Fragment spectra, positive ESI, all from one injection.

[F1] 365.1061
strong (>30%): 365.1058 [C12H22NaO11+ precursor] 203.0526 [C6H12NaO6+]
medium (5-30%): 185.0444 [C8H9O5+] 138.0922 121.0649 [C8H9O+]
weak (<5%): 322.1287 321.0332 275.0185 272.0631 236.9847 [C4H6NaO10+] 234.9901 229.0830 204.0567 201.0891 163.0597 [C6H11O5+] 160.0761 150.0871 138.0555 136.0597 116.0726 104.0712 85.0293 [C4H5O2+]
Best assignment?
Likely formula C12H22O11 ([M+Na]+, ion C12H22NaO11+). (p = 0.85). Retention 20 s.

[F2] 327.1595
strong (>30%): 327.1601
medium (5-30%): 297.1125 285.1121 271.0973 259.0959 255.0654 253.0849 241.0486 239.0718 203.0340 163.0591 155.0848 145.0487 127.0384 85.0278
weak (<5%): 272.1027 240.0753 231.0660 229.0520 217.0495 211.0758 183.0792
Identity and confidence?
Precursor loses C3H6 to 285.1121, C4H8 to 271.0973, C5H8 to 259.0959. Retention 20 s.

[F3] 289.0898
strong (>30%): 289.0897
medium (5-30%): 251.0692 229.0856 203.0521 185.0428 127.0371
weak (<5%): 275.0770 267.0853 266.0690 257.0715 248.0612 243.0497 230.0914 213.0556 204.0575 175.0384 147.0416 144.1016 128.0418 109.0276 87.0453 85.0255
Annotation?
Likely formula C10H18O8 ([M+Na]+, ion C10H18NaO8+). Retention 23 s.

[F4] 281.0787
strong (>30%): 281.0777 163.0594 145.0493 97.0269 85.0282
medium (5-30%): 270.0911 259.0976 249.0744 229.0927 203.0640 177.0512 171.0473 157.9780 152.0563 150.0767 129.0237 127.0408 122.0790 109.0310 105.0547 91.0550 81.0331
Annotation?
Small ions: 105.0547 C4H9O3+, 85.0282 C4H5O2+, 81.0331 C5H5O+. Retention 25 s.

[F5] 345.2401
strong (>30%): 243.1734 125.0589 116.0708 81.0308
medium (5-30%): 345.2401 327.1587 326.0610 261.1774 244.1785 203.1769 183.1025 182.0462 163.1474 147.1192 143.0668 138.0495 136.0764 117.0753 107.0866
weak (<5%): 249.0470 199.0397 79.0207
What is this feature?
Tentative composition C20H34NaO3+. This scan alone may not settle the call. Retention 25 s.

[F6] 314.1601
strong (>30%): 314.1606 [C15H24NO6+ precursor] 121.0649 [C8H9O+] 105.0337 [C7H5O+]
medium (5-30%): 229.0894 152.1074 [C9H14NO+]
weak (<5%): 297.0667 272.0744 271.1126 257.0876 201.0510 187.0384 154.0514 147.0279 122.0691 121.0297 103.0523 99.0409 93.0697 86.0960 85.9617 85.0300 77.0375
Which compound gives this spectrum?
Likely formula C15H23NO6 ([M+H]+, ion C15H24NO6+). This scan alone may not settle the call. (p = 0.89). Retention 26 s.
Ranked candidates for C15H23NO6 [M+H]+: CNCCc1ccc(OC2OC(CO)C(O)C(O)C2O)cc1 (in silico) (0.17); not listed (0.83)

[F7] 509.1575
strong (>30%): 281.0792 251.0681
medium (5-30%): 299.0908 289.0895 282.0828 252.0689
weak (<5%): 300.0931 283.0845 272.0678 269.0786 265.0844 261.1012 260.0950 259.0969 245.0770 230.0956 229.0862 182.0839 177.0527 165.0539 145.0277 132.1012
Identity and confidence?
Unknown. Retention 26 s.

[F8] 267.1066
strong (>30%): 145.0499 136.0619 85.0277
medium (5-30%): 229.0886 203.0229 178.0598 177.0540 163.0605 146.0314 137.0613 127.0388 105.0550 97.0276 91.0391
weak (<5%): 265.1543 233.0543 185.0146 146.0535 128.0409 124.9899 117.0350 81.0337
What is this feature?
Small ions: 163.0605 C6H11O5+, 145.0499 C6H9O4+, 136.0619 C5H6N5+, 127.0388 C6H7O3+, 105.0550 C4H9O3+, 91.0391 C3H7O3+. Retention 28 s.

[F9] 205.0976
strong (>30%): 188.0702 [C11H10NO2+ (NH3 lost)] 146.0601 [C9H8NO+ (C2H5NO lost)]
medium (5-30%): 205.0981 [C11H13N2O2+ precursor] 189.0730 170.0588 161.0162 159.0938 148.1219 144.0790 132.0812 [C9H10N+ (*Cc1c[nH]c2ccccc12)] 118.0656 [C8H8N+ (*c1c[nH]c2ccccc12)]
weak (<5%): 187.1165 169.0560 158.0858 147.0660 145.9814 134.1052 124.0388 114.0530 110.1042 108.0908 83.0072
Which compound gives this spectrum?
Likely Tryptophan, NC(Cc1c[nH]c2ccccc12)C(=O)O (C11H12N2O2, [M+H]+). Class: Indoles and derivatives. This scan alone may not settle the call. (p = 0.87). Retention 29 s.
Ranked candidates for C11H12N2O2 [M+H]+: Tryptophan, NC(Cc1c[nH]c2ccccc12)C(=O)O (0.87); not listed (0.13)

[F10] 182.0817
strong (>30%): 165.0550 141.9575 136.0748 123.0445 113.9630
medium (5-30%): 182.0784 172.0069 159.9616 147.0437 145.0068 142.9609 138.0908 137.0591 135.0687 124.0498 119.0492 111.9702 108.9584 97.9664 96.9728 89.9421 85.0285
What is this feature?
Likely formula C9H11NO3 ([M+H]+, ion C9H12NO3+). Retention 29 s.

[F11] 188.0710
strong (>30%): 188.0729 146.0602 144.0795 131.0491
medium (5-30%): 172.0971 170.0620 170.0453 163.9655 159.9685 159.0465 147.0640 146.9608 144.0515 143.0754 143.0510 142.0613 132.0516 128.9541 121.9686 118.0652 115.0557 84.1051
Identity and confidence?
Precursor loses C2H2O to 146.0602. Small ions: 118.0652 C8H8N+. Retention 29 s.

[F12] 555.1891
strong (>30%): 289.0903 [C10H18NaO8+]
medium (5-30%): 327.1597 290.0924 203.0542
weak (<5%): 328.1664 297.1127 292.0989 271.0973 259.0965 239.0694 229.0829 185.0430 [C6H10NaO5+] 127.0350
Annotation?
Tentative composition C20H36NaO16+. (p = 0.78). Retention 30 s.

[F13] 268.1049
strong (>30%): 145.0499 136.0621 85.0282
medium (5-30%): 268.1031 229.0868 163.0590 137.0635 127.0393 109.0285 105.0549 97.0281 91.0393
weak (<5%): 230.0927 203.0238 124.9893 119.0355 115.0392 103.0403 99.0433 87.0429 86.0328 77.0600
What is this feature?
Precursor loses C5H8O4 to 136.0621. Candidate ion formulas, none certain: C10H14N5O4+, score 0.54. Top candidate: [M+H]+ of C10H13N5O4. If C10H14N5O4+: assigned ions: 145.0499 C6H9O4+, 136.0621 C5H6N5+, 127.0393 C6H7O3+, 109.0285 C6H5O2+, 105.0549 C4H9O3+, 97.0281 C5H5O2+, 91.0393 C3H7O3+, 85.0282 C4H5O2+. Retention 31 s.

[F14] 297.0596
strong (>30%): 175.0390 [C10H7O3+] 105.0337 [C7H5O+]
medium (5-30%): 274.0581 271.7966 254.9989 251.0614 231.1009 229.0818 228.0043 213.0525 189.0553 [C11H9O3+] 184.0533 181.0339 171.0424 141.0906 133.1028 129.0436 123.0327 119.0465 108.0558 106.0331 99.0479
Identity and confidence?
Tentative composition C17H13O3S+. This scan alone may not settle the call. (p = 0.69). Retention 31 s.

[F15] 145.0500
strong (>30%): 145.0515 127.0395 [C6H7O3+ (H2O lost)] 99.0465 97.0279 [C5H5O2+ (CH4O2 lost)] 85.0283 [C4H5O2+ (C2H4O2 lost)]
medium (5-30%): 128.0517 126.0565 125.9867 123.0010 119.0486 118.0672 117.0332 109.0676 109.0269 108.9983 101.0224 98.0611 91.0543 85.0727 81.0052
weak (<5%): 96.9999 81.0321
What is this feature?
Composition C6H9O4+; not identified further. This scan alone may not settle the call. (p = 0.98). Retention 33 s.

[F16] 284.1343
strong (>30%): 163.0614 152.0566 145.0499 [C6H9O4+] 127.0389 [C6H7O3+] 85.0282 [C4H5O2+]
medium (5-30%): 267.1060 265.1590 203.0223 185.0111 180.0852 164.0637 153.0610 146.0553 143.0013 135.0303 124.9864 122.0814 109.0276 [C6H5O2+] 105.0535 97.0277 [C5H5O2+] 91.0404 86.0315
What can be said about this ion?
Likely formula C10H18O8 ([M+NH4]+, ion C10H22NO8+). Another ion of the same compound would help confirm this. (p = 0.89). Retention 35 s.

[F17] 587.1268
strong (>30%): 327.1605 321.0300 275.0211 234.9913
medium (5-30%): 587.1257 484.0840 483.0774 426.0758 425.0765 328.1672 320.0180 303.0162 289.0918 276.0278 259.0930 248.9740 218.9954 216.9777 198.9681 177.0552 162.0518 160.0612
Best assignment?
No confident match or formula. Retention 35 s.

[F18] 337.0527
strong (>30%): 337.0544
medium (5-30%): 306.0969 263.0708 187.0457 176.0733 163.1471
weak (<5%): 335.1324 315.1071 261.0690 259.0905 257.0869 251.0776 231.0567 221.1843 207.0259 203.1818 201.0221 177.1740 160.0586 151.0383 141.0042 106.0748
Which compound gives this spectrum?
Tentative composition C13H14NaO9+. Another ion of the same compound would help confirm this. Retention 38 s.

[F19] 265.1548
strong (>30%): 265.1549 [C14H21N2O3+ precursor] 177.0549 [C10H9O3+ feruloyl acylium] 145.0299
medium (5-30%): 248.1302 178.0585 145.0488 127.0386 [C6H7O3+] 105.0543 [C4H9O3+] 91.0386 [C3H7O3+] 89.1070 [C4H13N2+ (*NCCCCN)] 85.0281 [C4H5O2+]
weak (<5%): 263.0498 229.0862 203.0265 163.0629 149.0620 146.0309 117.0322 115.0407 97.0287 95.0841 87.0456
Best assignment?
Likely Feruloylputrescine, COc1cc(C=CC(=O)NCCCCN)ccc1O (C14H20N2O3, [M+H]+). Class: Cinnamic acids and derivatives. (p = 0.85). Retention 38 s.
Ranked candidates for C14H20N2O3 [M+H]+: Feruloylputrescine, COc1cc(C=CC(=O)NCCCCN)ccc1O (0.85); COc1ccc(C=CC(=O)NCCCCN)cc1O (0.04); not listed (0.11)

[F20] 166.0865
strong (>30%): 166.0861 [C9H12NO2+ precursor] 120.0807 [C8H10N+ (CH2O2 lost)]
medium (5-30%): 121.0840 107.0503 84.9610
weak (<5%): 164.0662 158.0656 154.0454 150.0921 149.0625 145.0393 142.0393 139.0469 131.0498 125.9852 107.0904 104.0565 103.0557 81.0712 81.0320
What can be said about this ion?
Composition C9H12NO2+; not identified further. This scan alone may not settle the call. (p = 0.98). Retention 39 s.
Ranked candidates: Cinnamic acid, O=C(O)C=Cc1ccccc1 as [M+NH4]+ (0.30); Phenylalanine, NC(Cc1ccccc1)C(=O)O as [M+H]+ (0.14); not listed (0.56)

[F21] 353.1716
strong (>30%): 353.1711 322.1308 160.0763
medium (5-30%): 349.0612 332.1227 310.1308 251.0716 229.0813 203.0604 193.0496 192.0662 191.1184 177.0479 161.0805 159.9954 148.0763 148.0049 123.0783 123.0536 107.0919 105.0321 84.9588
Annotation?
Tentative composition C17H25N2O6+. This scan alone may not settle the call. Retention 40 s.

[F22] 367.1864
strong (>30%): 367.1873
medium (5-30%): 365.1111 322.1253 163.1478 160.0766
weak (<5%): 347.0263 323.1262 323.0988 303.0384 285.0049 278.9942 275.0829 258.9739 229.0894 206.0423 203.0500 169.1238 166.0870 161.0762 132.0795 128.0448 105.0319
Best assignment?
Composition C18H27N2O6+; not identified further. This scan alone may not settle the call. Retention 41 s.

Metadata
Sample origin: Citrus sinensis
MS platform: maXis 4G
Study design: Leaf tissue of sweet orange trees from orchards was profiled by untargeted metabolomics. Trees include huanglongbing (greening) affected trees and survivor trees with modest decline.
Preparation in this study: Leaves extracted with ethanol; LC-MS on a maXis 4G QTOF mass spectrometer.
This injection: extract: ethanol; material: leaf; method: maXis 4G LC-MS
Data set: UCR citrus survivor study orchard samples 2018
